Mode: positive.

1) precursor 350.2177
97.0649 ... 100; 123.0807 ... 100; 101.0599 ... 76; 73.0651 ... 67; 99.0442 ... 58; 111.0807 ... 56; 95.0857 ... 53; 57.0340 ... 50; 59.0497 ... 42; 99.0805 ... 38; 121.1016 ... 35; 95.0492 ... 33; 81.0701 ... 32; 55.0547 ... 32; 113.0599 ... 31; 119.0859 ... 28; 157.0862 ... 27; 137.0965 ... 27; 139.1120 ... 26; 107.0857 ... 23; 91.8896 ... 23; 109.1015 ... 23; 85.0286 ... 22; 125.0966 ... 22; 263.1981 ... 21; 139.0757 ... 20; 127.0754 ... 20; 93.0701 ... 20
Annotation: Likely formula C16H28O7 ([M+NH4]+, ion C16H32NO7+). Confidence 0.86. Retention time: 3.9 min.
Peak formulas, by exact mass: 157.0862: C8H13O3+; 139.1120: C9H15O+; 139.0757: C8H11O2+; 137.0965: C9H13O+; 127.0754: C7H11O2+; 125.0966: C8H13O+; 119.0859: C9H11+; 113.0599: C6H9O2+; 111.0807: C7H11O+; 109.1015: C8H13+; 107.0857: C8H11+; 101.0599: C5H9O2+; 99.0805: C6H11O+; 99.0442: C5H7O2+; 97.0649: C6H9O+; 95.0857: C7H11+; 95.0492: C6H7O+; 93.0701: C7H9+; 85.0286: C4H5O2+; 81.0701: C6H9+; 73.0651: C4H9O+; 59.0497: C3H7O+; 57.0340: C3H5O+; 55.0547: C4H7+

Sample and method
Species: Mus musculus
MS platform: Q Exactive
Sample metadata: material: feces; treatment: mono-colonized with Closhidium histolytica
Title: Mono-Colonized GF Reporter Mice
Keywords: Germ-free, Mouse
Repository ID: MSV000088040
